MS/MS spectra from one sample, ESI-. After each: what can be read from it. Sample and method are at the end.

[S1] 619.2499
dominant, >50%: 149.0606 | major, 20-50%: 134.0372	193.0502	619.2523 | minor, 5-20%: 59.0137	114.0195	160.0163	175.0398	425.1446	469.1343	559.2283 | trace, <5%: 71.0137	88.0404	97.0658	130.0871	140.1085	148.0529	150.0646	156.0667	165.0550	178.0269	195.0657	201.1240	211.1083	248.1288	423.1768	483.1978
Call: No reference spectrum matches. Formula: undetermined. By mass alone: 114.0195 C4H4NO3-, 59.0137 C2H3O2-. CE 27.5.

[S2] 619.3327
dominant, >50%: 59.0137 [C2H3O2-]	441.2847 | major, 20-50%: 71.0137 [C3H3O2-]	73.0293 [C3H5O2-]	101.0243 [C4H5O3-]	113.0244 [C5H5O3-]	279.2328 [C18H31O2-]	483.2954 | minor, 5-20%: 61.9882	83.0138 [C4H3O2-]	85.0295 [C4H5O2-]	89.0244 [C3H5O3-]	96.9600	119.0347 [C4H7O4-]	161.0452 [C6H9O5-]	442.2863	459.2954	501.3064 [C26H45O9-] | trace, <5%: 70.0780	72.9929 [C2HO3-]	87.0086 [C3H3O3-]	88.9880 [C2HO4-]	91.0398 [C3H7O3-]	125.0240 [C6H5O3-]	293.2481	295.2272	297.2426	321.2428
Call: Ion C30H51O13-, likely [M-H]- of C30H52O13; structure open. (p = 0.75). CE 27.5.

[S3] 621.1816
dominant, >50%: 621.1814 [C29H33O15- precursor] | minor, 5-20%: 59.0137 [C2H3O2-]	71.0137 [C3H3O2-]	72.9930 [C2HO3-]	109.0293 [C6H5O2-]	147.0450 [C9H7O2-]	159.0450 [C10H7O2-]	165.0553 [C9H9O3-]	267.0658	268.0733	269.0813	283.0971	475.1235 | trace, <5%: 85.0295 [C4H5O2-]	89.0246 [C3H5O3-]	96.9599	113.0243 [C5H5O3-]	121.0294 [C7H5O2-]	135.0450 [C8H7O2-]	145.0296 [C9H5O2-]	146.0374 [C9H6O2-•]	161.0244 [C9H5O3-]	239.0713 [C15H11O3-]	251.0709	254.0579	295.0612 [C17H11O5-]	463.1600	577.1929 [C28H33O13- (loss of CO2)]
Call: Ion C29H33O15-, likely [M-H]- of C29H34O15; structure open. (p = 0.78). CE 27.5.

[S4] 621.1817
dominant, >50%: 621.1819 [C29H33O15- precursor] | minor, 5-20%: 59.0138 [C2H3O2-]	71.0138 [C3H3O2-]	72.9931 [C2HO3-]	96.9601	109.0294 [C6H5O2-]	147.0452 [C9H7O2-]	159.0451 [C10H7O2-]	161.0245 [C9H5O3-]	165.0556 [C9H9O3-]	267.0660 [C16H11O4-]	268.0735	269.0815	283.0975 [C17H15O4-]	475.1232 | trace, <5%: 85.0295 [C4H5O2-]	89.0244 [C3H5O3-]	113.0244 [C5H5O3-]	121.0294 [C7H5O2-]	135.0453 [C8H7O2-]	146.0373 [C9H6O2-•]	239.0713 [C15H11O3-]	251.0712 [C16H11O3-]	253.0515 [C15H9O4-]	254.0580	295.0607	463.1603	577.1918
Call: Ion C29H33O15-, likely [M-H]- of C29H34O15; structure open. (p = 0.78). CE 27.5.

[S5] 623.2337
dominant, >50%: 135.0451 [C8H7O2-]	161.0242 [C9H5O3-]	179.0347 [C9H7O4-]	455.1188 | major, 20-50%: 133.0294 [C8H5O2-] | minor, 5-20%: 134.0375	311.0764	353.0871	383.0976	413.1081	456.1220 | trace, <5%: 59.0137 [C2H3O2-]	71.0138 [C3H3O2-]	89.0244	107.0504	113.0245	136.0485	162.0274	180.0379	193.0510	221.0451	251.0555	293.0670	395.0985	473.1302
Call: Ion C30H39O14-, likely [M-H]- of C30H40O14; structure open. (p = 0.82). CE 27.5.

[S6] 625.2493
dominant, >50%: 135.0451 [C8H7O2-]	179.0348 [C9H7O4-]	625.2497 [C30H41O14- precursor] | major, 20-50%: 161.0242 [C9H5O3-] | minor, 5-20%: 59.0137 [C2H3O2-]	133.0294 [C8H5O2-]	134.0375 | trace, <5%: 71.0138	89.0244	101.0245	119.0500	136.0484	162.0275	180.0383
Call: Best ion formula, uncertain: C30H41O14-. (p = 0.51). CE 27.5.

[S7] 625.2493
dominant, >50%: 135.0451 [C8H7O2-]	179.0348 [C9H7O4-]	625.2492 [C30H41O14- precursor] | major, 20-50%: 161.0243 [C9H5O3-] | minor, 5-20%: 133.0294 [C8H5O2-]	134.0375 | trace, <5%: 59.0137 [C2H3O2-]	61.9882	71.0137	89.0244	107.0502	136.0483	163.0402	180.0384
Call: Best ion formula, uncertain: C30H41O14-. (p = 0.51). CE 27.5.

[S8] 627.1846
dominant, >50%: 134.0373 [C8H6O2-•]	193.0503 [C10H9O4-] | major, 20-50%: 61.9883	591.2074 | minor, 5-20%: 59.0137 [C2H3O2-]	96.9600	117.0344 [C8H5O-]	135.0458 [C8H7O2-]	149.0606 [C9H9O2-]	160.0164	175.0398 [C10H7O3-]	197.0816 [C10H13O4-] | trace, <5%: 71.0136	89.0244	132.0214	153.0919 [C9H13O2-]	161.0242	179.0351	194.0535	285.0402	327.0505	592.2095
Call: Best ion formula, uncertain: C29H36ClO13-. (p = 0.76). CE 27.5.

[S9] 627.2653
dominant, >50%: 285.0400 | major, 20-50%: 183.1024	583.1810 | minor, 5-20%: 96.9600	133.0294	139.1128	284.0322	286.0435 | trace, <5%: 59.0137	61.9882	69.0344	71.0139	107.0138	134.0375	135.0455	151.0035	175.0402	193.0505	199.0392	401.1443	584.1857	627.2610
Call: Best ion formula, uncertain: C30H43O14-. CE 27.5.

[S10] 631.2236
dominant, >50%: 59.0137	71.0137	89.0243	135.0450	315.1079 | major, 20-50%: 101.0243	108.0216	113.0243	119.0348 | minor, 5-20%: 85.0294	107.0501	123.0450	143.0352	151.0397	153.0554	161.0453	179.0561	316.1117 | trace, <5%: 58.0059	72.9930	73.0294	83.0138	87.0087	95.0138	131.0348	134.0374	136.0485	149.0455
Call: Possibly a dimer of the ion at 315.1079. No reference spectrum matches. Formula: undetermined. By mass alone: 143.0352 C6H7O4-, 123.0450 C7H7O2-, 113.0243 C5H5O3-, 107.0501 C7H7O-, 101.0243 C4H5O3-, 89.0243 C3H5O3-, 85.0294 C4H5O2-, 71.0137 C3H3O2-, 59.0137 C2H3O2-. Commonly read as 113.0243 (hexuronic acid or hexose fragment), 89.0243 (lactate), though other structures fit. CE 27.5.

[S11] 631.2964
dominant, >50%: 59.0137 [C2H3O2-] | major, 20-50%: 71.0138 [C3H3O2-]	73.0294 [C3H5O2-]	101.0244 [C4H5O3-]	113.0244 [C5H5O3-]	161.0244 [C9H5O3-]	453.2484	495.2592 | minor, 5-20%: 61.9882	83.0138 [C4H3O2-]	85.0294 [C4H5O2-]	89.0243 [C3H5O3-]	95.0138 [C5H3O2-]	96.9601	119.0867 [C9H11-]	125.0244 [C6H5O3-]	133.0295 [C8H5O2-]	135.0452 [C8H7O2-]	171.1025 [C9H15O3-]	179.0347 [C9H7O4-]	273.1857	291.1960	311.0951	471.2598 [C24H39O9-]	496.2624	513.2696 | trace, <5%: 315.1961	454.2511
Call: Best ion formula, uncertain: C30H47O14-. (p = 0.78). CE 27.5.

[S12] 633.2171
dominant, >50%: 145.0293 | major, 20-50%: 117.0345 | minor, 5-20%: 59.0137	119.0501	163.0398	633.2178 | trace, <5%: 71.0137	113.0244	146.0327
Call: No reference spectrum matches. Formula: undetermined. By mass alone: 119.0501 C8H7O-, 117.0345 C8H5O-, 59.0137 C2H3O2-. CE 27.5.

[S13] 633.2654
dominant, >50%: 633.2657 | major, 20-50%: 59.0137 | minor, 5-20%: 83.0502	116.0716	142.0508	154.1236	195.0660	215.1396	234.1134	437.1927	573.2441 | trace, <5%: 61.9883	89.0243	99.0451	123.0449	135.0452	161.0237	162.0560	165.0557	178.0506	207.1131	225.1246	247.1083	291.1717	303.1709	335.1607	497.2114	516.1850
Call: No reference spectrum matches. Formula: undetermined. Precursor loses C2H4O2 to 573.2441. By mass alone: 142.0508 C6H8NO3-, 116.0716 C5H10NO2-, 99.0451 C5H7O2-, 89.0243 C3H5O3-, 83.0502 C5H7O-, 59.0137 C2H3O2-. CE 27.5.

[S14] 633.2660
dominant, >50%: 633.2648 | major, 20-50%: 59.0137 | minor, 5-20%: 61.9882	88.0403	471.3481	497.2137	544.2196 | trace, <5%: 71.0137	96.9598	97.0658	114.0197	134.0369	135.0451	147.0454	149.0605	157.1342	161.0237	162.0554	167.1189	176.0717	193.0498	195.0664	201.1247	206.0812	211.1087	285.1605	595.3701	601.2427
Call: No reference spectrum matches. Formula: undetermined. By mass alone: 114.0197 C4H4NO3-, 97.0658 C6H9O-, 88.0403 C3H6NO2-, 71.0137 C3H3O2-, 59.0137 C2H3O2-. CE 27.5.

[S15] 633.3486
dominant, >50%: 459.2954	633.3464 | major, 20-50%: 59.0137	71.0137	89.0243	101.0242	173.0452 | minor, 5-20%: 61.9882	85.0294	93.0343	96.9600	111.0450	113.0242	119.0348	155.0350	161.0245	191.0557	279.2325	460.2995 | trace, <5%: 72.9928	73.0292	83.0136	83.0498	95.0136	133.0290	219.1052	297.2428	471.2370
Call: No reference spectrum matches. Formula: undetermined. By mass alone: 113.0242 C5H5O3-, 111.0450 C6H7O2-, 101.0242 C4H5O3-, 89.0243 C3H5O3-, 85.0294 C4H5O2-, 71.0137 C3H3O2-, 59.0137 C2H3O2-. Commonly read as 89.0243 (lactate), though other structures fit. CE 27.5.

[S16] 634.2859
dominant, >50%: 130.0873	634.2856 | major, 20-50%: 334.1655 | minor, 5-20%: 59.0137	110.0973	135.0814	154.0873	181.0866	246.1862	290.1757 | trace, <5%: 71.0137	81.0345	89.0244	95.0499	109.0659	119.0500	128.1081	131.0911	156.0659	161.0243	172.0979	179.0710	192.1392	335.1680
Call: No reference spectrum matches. Formula: undetermined. By mass alone: 154.0873 C8H12NO2-, 135.0814 C9H11O-, 130.0873 C6H12NO2-, 110.0973 C7H12N-, 59.0137 C2H3O2-. CE 27.5.

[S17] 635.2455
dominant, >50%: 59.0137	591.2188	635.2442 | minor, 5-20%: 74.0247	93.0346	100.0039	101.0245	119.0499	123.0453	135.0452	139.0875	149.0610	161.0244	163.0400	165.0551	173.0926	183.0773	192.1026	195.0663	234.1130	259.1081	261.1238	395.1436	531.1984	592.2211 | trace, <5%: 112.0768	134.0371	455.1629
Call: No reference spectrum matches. Formula: undetermined. By mass alone: 123.0453 C7H7O2-, 101.0245 C4H5O3-, 100.0039 C3H2NO3-, 93.0346 C6H5O-, 74.0247 C2H4NO2-, 59.0137 C2H3O2-. CE 27.5.

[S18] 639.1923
dominant, >50%: 59.0137 [C2H3O2-]	307.0818 | major, 20-50%: 71.0137 [C3H3O2-]	73.0293 [C3H5O2-]	93.0344 [C6H5O-]	101.0243 [C4H5O3-]	111.0086 [C5H3O3-]	135.0451 [C8H7O2-]	139.0035	161.0242 [C9H5O3-]	179.0347 [C9H7O4-]	195.0661 [C10H11O4-]	273.0764	315.0869 | minor, 5-20%: 68.9981 [C3HO2-]	85.0293 [C4H5O2-]	111.0450 [C6H7O2-]	113.0243 [C5H5O3-]	127.0399 [C6H7O3-]	137.0240 [C7H5O3-]	153.0554 [C8H9O3-]	163.0397 [C9H7O3-]	175.0397 [C10H7O3-]	275.0559 [C14H11O6-]	333.0974	375.1076	435.1289	455.1190 [C20H23O12-]
Call: Best ion formula, uncertain: C29H35O16-. (p = 0.76). CE 27.5.

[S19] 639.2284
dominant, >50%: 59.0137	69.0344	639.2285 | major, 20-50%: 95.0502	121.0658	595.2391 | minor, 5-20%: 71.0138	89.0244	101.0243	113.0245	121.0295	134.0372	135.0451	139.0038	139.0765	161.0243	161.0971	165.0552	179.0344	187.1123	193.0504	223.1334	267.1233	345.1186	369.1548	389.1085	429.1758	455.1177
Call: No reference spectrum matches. Formula: undetermined. Precursor loses CO2 to 595.2391. By mass alone: 121.0658 C8H9O-, 113.0245 C5H5O3-, 101.0243 C4H5O3-, 95.0502 C6H7O-, 89.0244 C3H5O3-, 71.0138 C3H3O2-, 69.0344 C4H5O-, 59.0137 C2H3O2-. Commonly read as 113.0245 (hexuronic acid or hexose fragment), 89.0244 (lactate), though other structures fit. CE 27.5.

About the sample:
Study organism: Osmanthus fragrans
Mass spectrometer: Q Exactive
Project: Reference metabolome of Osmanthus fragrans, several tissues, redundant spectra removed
